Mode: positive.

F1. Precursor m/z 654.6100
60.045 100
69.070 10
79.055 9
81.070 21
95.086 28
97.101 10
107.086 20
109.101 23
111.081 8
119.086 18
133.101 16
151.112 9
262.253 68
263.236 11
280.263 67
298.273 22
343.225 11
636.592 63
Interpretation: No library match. No formula scored well. Fragments with one fitting formula: 119.086 C9H11+, 109.101 C8H13+, 107.086 C8H11+, 97.101 C7H13+, 95.086 C7H11+, 81.070 C6H9+, 79.055 C6H7+, 69.070 C5H9+, 60.045 C2H6NO+. Eluted at 452 s.

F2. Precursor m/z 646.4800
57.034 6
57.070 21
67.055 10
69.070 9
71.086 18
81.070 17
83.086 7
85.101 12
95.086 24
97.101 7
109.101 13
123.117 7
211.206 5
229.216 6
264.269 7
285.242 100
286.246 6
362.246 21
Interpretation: Tentatively the lipid PE O-30:2 (C35H68NO7P, [M+H]+). Eluted at 462 s.
Assigned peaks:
  57.034: C3H5O+
  57.070: C4H9+
  67.055: C5H7+
  69.070: C5H9+
  71.086: C5H11+
  81.070: C6H9+
  83.086: C6H11+
  85.101: C6H13+
  95.086: C7H11+
  97.101: C7H13+
  109.101: C8H13+
  123.117: C9H15+
  211.206: C14H27O+
  229.216: C14H29O2+
  264.269: C18H34N+
  285.242: C17H33O3+
  362.246: C18H37NO4P+

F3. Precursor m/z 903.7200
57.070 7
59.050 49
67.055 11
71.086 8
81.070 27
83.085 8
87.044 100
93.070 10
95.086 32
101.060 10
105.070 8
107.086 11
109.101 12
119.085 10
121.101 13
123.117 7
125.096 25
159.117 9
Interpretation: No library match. No formula scored well. Fragments with one fitting formula: 159.117 C12H15+, 123.117 C9H15+, 119.085 C9H11+, 109.101 C8H13+, 107.086 C8H11+, 105.070 C8H9+, 95.086 C7H11+, 93.070 C7H9+, 87.044 C4H7O2+, 83.085 C6H11+, 81.070 C6H9+, 71.086 C5H11+, 67.055 C5H7+, 59.050 C3H7O+, 57.070 C4H9+. Eluted at 451 s.

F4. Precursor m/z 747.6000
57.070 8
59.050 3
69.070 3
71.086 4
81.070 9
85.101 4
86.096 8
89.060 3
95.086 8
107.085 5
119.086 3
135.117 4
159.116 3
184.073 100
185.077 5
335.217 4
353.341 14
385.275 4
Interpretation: Best ion formula, uncertain: C41H84N2O7P+. Eluted at 450 s.
Assigned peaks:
  57.070: C4H9+
  81.070: C6H9+
  86.096: C5H12N+
  95.086: C7H11+
  107.085: C8H11+
  135.117: C10H15+
  184.073: C5H15NO4P+
  353.341: C23H45O2+

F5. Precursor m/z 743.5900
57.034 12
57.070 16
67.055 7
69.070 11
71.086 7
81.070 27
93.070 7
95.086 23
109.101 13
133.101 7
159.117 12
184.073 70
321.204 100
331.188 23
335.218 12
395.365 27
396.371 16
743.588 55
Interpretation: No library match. No formula scored well. Fragments with one fitting formula: 159.117 C12H15+, 109.101 C8H13+, 95.086 C7H11+, 93.070 C7H9+, 81.070 C6H9+, 71.086 C5H11+, 69.070 C5H9+, 67.055 C5H7+, 57.070 C4H9+, 57.034 C3H5O+. Eluted at 447 s.

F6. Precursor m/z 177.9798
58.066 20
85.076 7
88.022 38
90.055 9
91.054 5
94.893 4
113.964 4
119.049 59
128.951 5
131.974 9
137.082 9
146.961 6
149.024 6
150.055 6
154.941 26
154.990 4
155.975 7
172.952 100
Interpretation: Probably not a sample metabolite as such: iron adduct ion, FeC3H8NO4+. Eluted at 534 s.

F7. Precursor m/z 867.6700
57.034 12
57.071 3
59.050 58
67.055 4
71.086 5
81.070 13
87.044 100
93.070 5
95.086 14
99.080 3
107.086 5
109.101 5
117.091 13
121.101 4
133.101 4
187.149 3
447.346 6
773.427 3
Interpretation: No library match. No formula scored well. Fragments with one fitting formula: 109.101 C8H13+, 107.086 C8H11+, 95.086 C7H11+, 87.044 C4H7O2+, 81.070 C6H9+, 59.050 C3H7O+, 57.034 C3H5O+. Eluted at 454 s.

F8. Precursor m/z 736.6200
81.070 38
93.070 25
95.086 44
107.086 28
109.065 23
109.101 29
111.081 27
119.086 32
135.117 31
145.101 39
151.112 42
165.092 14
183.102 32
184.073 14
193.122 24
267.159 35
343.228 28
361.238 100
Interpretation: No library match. Candidate ion formulas, none certain: C41H87NO7P+ 0.20. Fragments with one fitting formula: 145.101 C11H13+, 135.117 C10H15+, 119.086 C9H11+, 109.101 C8H13+, 107.086 C8H11+, 95.086 C7H11+, 93.070 C7H9+, 81.070 C6H9+. Eluted at 456 s.

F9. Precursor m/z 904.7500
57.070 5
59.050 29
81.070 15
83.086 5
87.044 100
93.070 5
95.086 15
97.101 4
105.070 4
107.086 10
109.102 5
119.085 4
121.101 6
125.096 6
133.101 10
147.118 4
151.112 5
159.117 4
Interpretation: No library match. No formula scored well. Fragments with one fitting formula: 109.102 C8H13+, 107.086 C8H11+, 95.086 C7H11+, 93.070 C7H9+, 87.044 C4H7O2+, 81.070 C6H9+, 59.050 C3H7O+. Eluted at 457 s.

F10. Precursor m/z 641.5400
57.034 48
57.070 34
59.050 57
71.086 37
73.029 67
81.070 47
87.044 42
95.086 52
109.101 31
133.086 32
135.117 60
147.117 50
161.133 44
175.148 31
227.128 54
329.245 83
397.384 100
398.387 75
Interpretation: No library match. No formula scored well. Fragments with one fitting formula: 161.133 C12H17+, 147.117 C11H15+, 135.117 C10H15+, 109.101 C8H13+, 95.086 C7H11+, 87.044 C4H7O2+, 81.070 C6H9+, 73.029 C3H5O2+, 71.086 C5H11+, 59.050 C3H7O+, 57.070 C4H9+, 57.034 C3H5O+. Eluted at 450 s.

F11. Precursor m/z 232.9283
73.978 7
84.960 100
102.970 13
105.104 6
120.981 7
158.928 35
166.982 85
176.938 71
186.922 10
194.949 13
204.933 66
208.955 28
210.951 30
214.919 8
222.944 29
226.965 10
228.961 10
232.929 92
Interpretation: Reads as inorganic or metal-containing ion. Eluted at 493 s.

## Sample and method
Source: Homo sapiens
Instrument: Q Exactive
Preparation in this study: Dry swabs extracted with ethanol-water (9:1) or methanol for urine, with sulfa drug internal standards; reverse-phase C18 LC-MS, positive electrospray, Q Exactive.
Method: C18 positive ESI, Q Exactive
Material: vagina
Clinical group: healthy
Extract: ethanol-water (9:1)
Data set: Amerindians UrbanizationGradient
